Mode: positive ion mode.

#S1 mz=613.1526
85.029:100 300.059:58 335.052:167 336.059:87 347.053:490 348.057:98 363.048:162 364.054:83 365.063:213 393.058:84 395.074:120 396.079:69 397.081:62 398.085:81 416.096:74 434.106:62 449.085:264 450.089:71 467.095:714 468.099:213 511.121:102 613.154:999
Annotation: Likely formula C28H30O14 ([M+Na]+, ion C28H30NaO14+). Estimated probability 0.86. RT = 3.1 min.
Peaks: 85.029 = C4H5O2+; 335.052 = C17H12NaO6+; 364.054 = C18H13NaO7+•; 398.085 = C17H18O11+•; 449.085 = C22H18NaO9+; 467.095 = C22H20NaO10+; 613.154 = C28H30NaO14+ precursor

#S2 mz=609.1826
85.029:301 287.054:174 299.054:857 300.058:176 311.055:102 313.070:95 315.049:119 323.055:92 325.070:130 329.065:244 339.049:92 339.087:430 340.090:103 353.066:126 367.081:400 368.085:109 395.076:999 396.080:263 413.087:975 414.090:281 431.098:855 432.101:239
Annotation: Likely formula C28H32O15 ([M+H]+, ion C28H33O15+). Estimated probability 0.99. RT = 3.2 min.
Peaks: 85.029 = C4H5O2+; 287.054 = C15H11O6+; 299.054 = C16H11O6+; 311.055 = C17H11O6+; 313.070 = C17H13O6+; 315.049 = C16H11O7+; 323.055 = C18H11O6+; 325.070 = C18H13O6+; 329.065 = C17H13O7+; 339.049 = C18H11O7+; 339.087 = C19H15O6+; 353.066 = C19H13O7+; 367.081 = C20H15O7+; 413.087 = C21H17O9+; 431.098 = C21H19O10+

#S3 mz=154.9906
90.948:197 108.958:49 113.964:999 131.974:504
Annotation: Reads as inorganic or metal-containing ion. Estimated probability 0.80. RT = 3.3 min

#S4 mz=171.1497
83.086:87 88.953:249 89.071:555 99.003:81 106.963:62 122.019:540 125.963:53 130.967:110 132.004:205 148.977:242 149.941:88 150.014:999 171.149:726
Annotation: Tentative composition C9H19N2O+. The call may need more than this one scan. Much of the strong signal is not assigned to this ion. RT = 3.3 min

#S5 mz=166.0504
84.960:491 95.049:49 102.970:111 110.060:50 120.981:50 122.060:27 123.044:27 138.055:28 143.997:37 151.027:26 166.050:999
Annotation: Likely calcium adduct ion: CaC2H12N3O3+. Estimated probability 0.59. RT = 3.3 min

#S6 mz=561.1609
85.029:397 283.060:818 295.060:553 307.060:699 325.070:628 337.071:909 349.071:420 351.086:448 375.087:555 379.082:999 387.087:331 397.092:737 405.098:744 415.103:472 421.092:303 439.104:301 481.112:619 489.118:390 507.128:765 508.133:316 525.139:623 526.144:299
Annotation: Likely cassiaoccidentalin A, CC1OC(c2c(O)cc3oc(-c4ccc(O)cc4)cc(=O)c3c2O)C(OC2OC(C)C(O)C(O)C2O)C(=O)C1O or a close isomer (C27H28O13, [M+H]+). Likely class: Flavonoids. Estimated probability 0.73. RT = 3.2 min.
Peaks: 85.029 = C4H5O2+; 283.060 = C16H11O5+; 295.060 = C17H11O5+; 307.060 = C18H11O5+; 325.070 = C18H13O6+; 337.071 = C19H13O6+; 349.071 = C20H13O6+; 351.086 = C20H15O6+; 379.082 = C21H15O7+; 397.092 = C21H17O8+; 415.103 = C21H19O9+; 439.104 = C23H19O9+; 481.112 = C25H21O10+; 489.118 = C27H21O9+; 507.128 = C27H23O10+; 525.139 = C27H25O11+

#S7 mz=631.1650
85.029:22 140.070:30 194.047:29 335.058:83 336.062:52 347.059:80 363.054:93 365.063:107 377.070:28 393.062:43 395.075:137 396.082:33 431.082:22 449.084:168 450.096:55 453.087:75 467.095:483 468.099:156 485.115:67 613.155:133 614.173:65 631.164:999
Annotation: [M+Na]+ of C28H32O15; a weak lead is COc1cc(-c2cc(=O)c3c(O)c(C4OC(CO)C(O)C(O)C4OC4OC(C)C(O)C(O)C4O)c(O)cc3o2)ccc1O or something close to it. Likely class: Flavonoids. Estimated probability 0.52. RT = 3.1 min.
Peaks: 85.029 = C4H5O2+; 335.058 = C10H16NaO11+; 363.054 = C11H16NaO12+; 393.062 = C12H18NaO13+; 449.084 = C22H18NaO9+; 450.096 = C15H23NaO14+•; 467.095 = C22H20NaO10+; 613.155 = C28H30NaO14+; 631.164 = C28H32NaO15+ precursor

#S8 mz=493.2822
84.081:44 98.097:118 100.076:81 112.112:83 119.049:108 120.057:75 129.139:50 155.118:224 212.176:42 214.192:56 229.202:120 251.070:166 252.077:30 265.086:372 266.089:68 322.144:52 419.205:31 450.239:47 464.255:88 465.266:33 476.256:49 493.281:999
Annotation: [M+H]+ of C28H36N4O4; a weak lead is O=C1C2c3cc(ccc3OC2c2ccc(O)cc2)C2CC(O)=NCCCN1CCCCNCCCN2 or something close to it. Likely class: 2-arylbenzofuran flavonoids. Estimated probability 0.51. RT = 3.2 min.
Peaks: 84.081 = C5H10N+; 98.097 = C6H12N+; 100.076 = C5H10NO+; 112.112 = C7H14N+; 119.049 = C8H7O+; 120.057 = C8H8O+•; 129.139 = C7H17N2+; 155.118 = C8H15N2O+; 212.176 = C11H22N3O+; 214.192 = C11H24N3O+; 229.202 = C11H25N4O+; 251.070 = C16H11O3+; 252.077 = C14H10N3O2+; 265.086 = C17H13O3+; 322.144 = C20H20NO3+; 450.239 = C26H32N3O4+; 464.255 = C27H34N3O4+; 476.256 = C28H34N3O4+; 493.281 = C28H37N4O4+ precursor
Candidates for C28H36N4O4 [M+H]+, with the chance of each: O=C1C2c3cc(ccc3OC2c2ccc(O)cc2)C2CC(O)=NCCCN1CCCCNCCCN2 35%; O=C1CC2NCCCNCCCCN(CCCN1)C(=O)C=Cc1ccc(O)c(c1)Oc1ccc2cc1 12%; O=C1CC2NCCCNCCCCN(CCCN1)C(=O)C1c3c(cccc32)OC1c1ccc(O)cc1 11%; O=C1CC2NCCCCNCCCN(CCCN1)C(=O)C1c3cc2ccc3OC1c1ccc(O)cc1 6%; not listed 36%

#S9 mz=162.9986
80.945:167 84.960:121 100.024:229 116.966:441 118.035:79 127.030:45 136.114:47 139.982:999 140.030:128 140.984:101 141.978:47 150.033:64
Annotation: Reads as inorganic or metal-containing ion. Estimated probability 0.80. RT = 3.2 min

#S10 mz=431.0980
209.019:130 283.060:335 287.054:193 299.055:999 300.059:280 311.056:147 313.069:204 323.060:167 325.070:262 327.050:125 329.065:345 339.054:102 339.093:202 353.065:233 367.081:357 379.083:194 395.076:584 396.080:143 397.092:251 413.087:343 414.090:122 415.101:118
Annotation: Likely formula C21H18O10 ([M+H]+, ion C21H19O10+). Likely class: Flavonoids. Estimated probability 0.88. RT = 3.1 min.
Peaks: 283.060 = C16H11O5+; 287.054 = C15H11O6+; 299.055 = C16H11O6+; 311.056 = C17H11O6+; 313.069 = C17H13O6+; 325.070 = C18H13O6+; 327.050 = C17H11O7+; 329.065 = C17H13O7+; 353.065 = C19H13O7+; 367.081 = C20H15O7+; 395.076 = C21H15O8+; 413.087 = C21H17O9+
Candidates for C21H18O10 [M+H]+, with the chance of each: Derhamnosylmaysin, CC1OC(c2c(O)cc3oc(-c4ccc(O)c(O)c4)cc(=O)c3c2O)C(O)C(O)C1=O 12%; not listed 88%

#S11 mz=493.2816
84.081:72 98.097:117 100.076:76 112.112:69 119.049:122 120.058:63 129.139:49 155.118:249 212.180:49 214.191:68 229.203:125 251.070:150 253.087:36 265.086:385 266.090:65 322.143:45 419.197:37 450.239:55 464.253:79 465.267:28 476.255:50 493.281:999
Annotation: [M+H]+ of C28H36N4O4; a weak lead is O=C1C2c3cc(ccc3OC2c2ccc(O)cc2)C2CC(O)=NCCCN1CCCCNCCCN2 or something close to it. Likely class: 2-arylbenzofuran flavonoids. Estimated probability 0.52. RT = 3.1 min.
Peaks: 84.081 = C5H10N+; 98.097 = C6H12N+; 100.076 = C5H10NO+; 112.112 = C7H14N+; 119.049 = C8H7O+; 120.058 = C8H8O+•; 129.139 = C7H17N2+; 155.118 = C8H15N2O+; 214.191 = C11H24N3O+; 229.203 = C11H25N4O+; 251.070 = C16H11O3+; 253.087 = C16H13O3+; 265.086 = C17H13O3+; 322.143 = C20H20NO3+; 419.197 = C25H27N2O4+; 450.239 = C26H32N3O4+; 464.253 = C27H34N3O4+; 476.255 = C28H34N3O4+; 493.281 = C28H37N4O4+ precursor
Candidates for C28H36N4O4 [M+H]+, with the chance of each: O=C1C2c3cc(ccc3OC2c2ccc(O)cc2)C2CC(O)=NCCCN1CCCCNCCCN2 35%; O=C1CC2NCCCNCCCCN(CCCN1)C(=O)C=Cc1ccc(O)c(c1)Oc1ccc2cc1 12%; O=C1CC2NCCCNCCCCN(CCCN1)C(=O)C1c3c(cccc32)OC1c1ccc(O)cc1 11%; O=C1CC2NCCCCNCCCN(CCCN1)C(=O)C1c3cc2ccc3OC1c1ccc(O)cc1 6%; not listed 36%

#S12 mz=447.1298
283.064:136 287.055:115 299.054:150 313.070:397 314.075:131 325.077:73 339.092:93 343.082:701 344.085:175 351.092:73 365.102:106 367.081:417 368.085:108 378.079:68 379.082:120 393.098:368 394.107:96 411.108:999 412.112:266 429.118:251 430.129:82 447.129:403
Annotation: [M+H]+ of C22H22O10; a weak lead is COc1cc(-c2cc(=O)c3c(O)c(C4OC(C)C(O)C(O)C4O)c(O)cc3o2)ccc1O or something close to it. Likely class: Flavonoids. Estimated probability 0.52. RT = 3.3 min.
Peaks: 283.064 = C9H15O10+; 287.055 = C15H11O6+; 299.054 = C16H11O6+; 313.070 = C17H13O6+; 343.082 = C18H15O7+; 365.102 = C21H17O6+; 367.081 = C20H15O7+; 379.082 = C21H15O7+; 393.098 = C22H17O7+; 411.108 = C22H19O8+; 429.118 = C22H21O9+; 447.129 = C22H23O10+ precursor

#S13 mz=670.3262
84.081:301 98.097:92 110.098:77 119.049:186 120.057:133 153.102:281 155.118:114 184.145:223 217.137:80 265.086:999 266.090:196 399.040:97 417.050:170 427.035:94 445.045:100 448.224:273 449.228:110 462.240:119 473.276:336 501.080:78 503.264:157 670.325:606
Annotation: Fragments with one fitting formula: 98.097 C6H12N+, 84.081 C5H10N+. Often a marker: 84.081 (lysine or pipecolate immonium); isomers are possible. No formula scored well. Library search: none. RT = 3.1 min

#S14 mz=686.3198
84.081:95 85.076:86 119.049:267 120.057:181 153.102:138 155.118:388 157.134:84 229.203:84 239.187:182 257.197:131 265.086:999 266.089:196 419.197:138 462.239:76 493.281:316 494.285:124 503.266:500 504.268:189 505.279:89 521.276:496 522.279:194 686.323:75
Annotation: Fragments with one fitting formula: 85.076 C4H9N2+, 84.081 C5H10N+. No formula scored well. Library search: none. RT = 3.1 min

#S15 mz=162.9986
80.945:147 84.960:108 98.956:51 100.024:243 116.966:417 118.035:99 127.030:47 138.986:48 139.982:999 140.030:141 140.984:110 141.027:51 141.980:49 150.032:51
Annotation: Reads as inorganic or metal-containing ion. Estimated probability 0.80. RT = 3.3 min

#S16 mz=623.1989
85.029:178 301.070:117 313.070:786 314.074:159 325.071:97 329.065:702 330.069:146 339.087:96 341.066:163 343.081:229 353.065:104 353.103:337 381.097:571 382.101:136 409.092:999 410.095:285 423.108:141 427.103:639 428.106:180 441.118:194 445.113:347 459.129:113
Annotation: Likely formula C29H34O15 ([M+H]+, ion C29H35O15+). Likely class: Flavonoids. Estimated probability 0.93. RT = 3.3 min.
Peaks: 85.029 = C4H5O2+; 301.070 = C16H13O6+; 313.070 = C17H13O6+; 325.071 = C18H13O6+; 329.065 = C17H13O7+; 339.087 = C19H15O6+; 341.066 = C18H13O7+; 343.081 = C18H15O7+; 353.065 = C19H13O7+; 353.103 = C20H17O6+; 381.097 = C21H17O7+; 427.103 = C22H19O9+; 441.118 = C23H21O9+; 445.113 = C22H21O10+; 459.129 = C23H23O10+

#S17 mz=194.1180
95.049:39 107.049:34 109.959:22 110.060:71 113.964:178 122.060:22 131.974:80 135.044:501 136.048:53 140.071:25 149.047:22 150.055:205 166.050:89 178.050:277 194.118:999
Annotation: Likely formula C11H15NO2 ([M+H]+, ion C11H16NO2+). Estimated probability 0.73. RT = 3.3 min.
Peaks: 95.049 = C6H7O+; 107.049 = C7H7O+; 110.060 = C6H8NO+; 122.060 = C7H8NO+; 135.044 = C8H7O2+; 140.071 = C7H10NO2+; 150.055 = C8H8NO2+; 194.118 = C11H16NO2+ precursor

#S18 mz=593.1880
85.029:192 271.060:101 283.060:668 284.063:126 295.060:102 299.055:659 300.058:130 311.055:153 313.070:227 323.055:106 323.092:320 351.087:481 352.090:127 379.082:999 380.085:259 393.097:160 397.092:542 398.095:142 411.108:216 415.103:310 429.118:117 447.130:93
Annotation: Likely formula C28H32O14 ([M+H]+, ion C28H33O14+). Estimated probability 0.99. RT = 3.2 min.
Peaks: 85.029 = C4H5O2+; 271.060 = C15H11O5+; 283.060 = C16H11O5+; 295.060 = C17H11O5+; 299.055 = C16H11O6+; 311.055 = C17H11O6+; 313.070 = C17H13O6+; 323.055 = C18H11O6+; 323.092 = C19H15O5+; 351.087 = C20H15O6+; 397.092 = C21H17O8+; 411.108 = C22H19O8+; 415.103 = C21H19O9+; 429.118 = C22H21O9+; 447.130 = C22H23O10+

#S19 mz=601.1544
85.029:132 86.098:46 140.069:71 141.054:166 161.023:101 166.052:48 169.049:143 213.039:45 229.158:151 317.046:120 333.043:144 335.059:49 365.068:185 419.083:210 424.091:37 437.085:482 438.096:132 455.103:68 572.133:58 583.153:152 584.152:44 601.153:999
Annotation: [M+Na]+ of C27H30O14; a weak lead is Vitexin-2''-O-rhamnoside, CC1OC(OC2C(c3c(O)cc(O)c4c(=O)cc(-c5ccc(O)cc5)oc34)OC(CO)C(O)C2O)C(O)C(O)C1O or something close to it. Likely class: Flavonoids. Estimated probability 0.52. RT = 3.0 min.
Peaks: 85.029 = C4H5O2+; 141.054 = C7H9O3+; 161.023 = C9H5O3+; 169.049 = C8H9O4+; 213.039 = C9H9O6+; 229.158 = C16H21O+; 333.043 = C10H14NaO11+; 335.059 = C10H16NaO11+; 365.068 = C11H18NaO12+; 419.083 = C16H19O13+; 437.085 = C21H18NaO9+; 601.153 = C27H30NaO14+ precursor
Candidates for C27H30O14 [M+Na]+, with the chance of each: Vitexin-2''-O-rhamnoside, CC1OC(OC2C(c3c(O)cc(O)c4c(=O)cc(-c5ccc(O)cc5)oc34)OC(CO)C(O)C2O)C(O)C(O)C1O 10%; isovitexin 2''-O-rhamnoside, CC1OC(OC2C(c3c(O)cc4oc(-c5ccc(O)cc5)cc(=O)c4c3O)OC(CO)C(O)C2O)C(O)C(O)C1O 7%; not listed 83%

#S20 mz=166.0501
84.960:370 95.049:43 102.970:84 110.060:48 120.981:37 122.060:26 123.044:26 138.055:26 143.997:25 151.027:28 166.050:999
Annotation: Likely calcium adduct ion: CaC2H12N3O3+. Estimated probability 0.59. RT = 3.1 min

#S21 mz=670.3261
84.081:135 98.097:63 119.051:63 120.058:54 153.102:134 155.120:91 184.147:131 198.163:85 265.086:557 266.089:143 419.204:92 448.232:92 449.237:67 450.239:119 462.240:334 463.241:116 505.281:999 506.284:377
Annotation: Fragments with one fitting formula: 98.097 C6H12N+, 84.081 C5H10N+. No formula scored well. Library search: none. RT = 3.3 min

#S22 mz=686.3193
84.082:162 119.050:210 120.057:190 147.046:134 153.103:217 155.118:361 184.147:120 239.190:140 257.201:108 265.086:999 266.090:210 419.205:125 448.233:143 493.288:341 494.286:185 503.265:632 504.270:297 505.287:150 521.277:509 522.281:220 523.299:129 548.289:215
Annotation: Fragments with one fitting formula: 155.118 C8H15N2O+, 153.103 C8H13N2O+, 84.082 C5H10N+. Often a marker: 84.082 (lysine or pipecolate immonium); isomers are possible. No formula scored well. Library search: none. RT = 3.3 min

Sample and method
Source: Zea mays
MS platform: Q-Exactive
Preparation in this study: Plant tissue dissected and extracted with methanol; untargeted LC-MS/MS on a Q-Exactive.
Extract: methanol
Material: corn plant tissue
Treatment: untreated control
Study: Corn-Bacillus Interaction V
Accession: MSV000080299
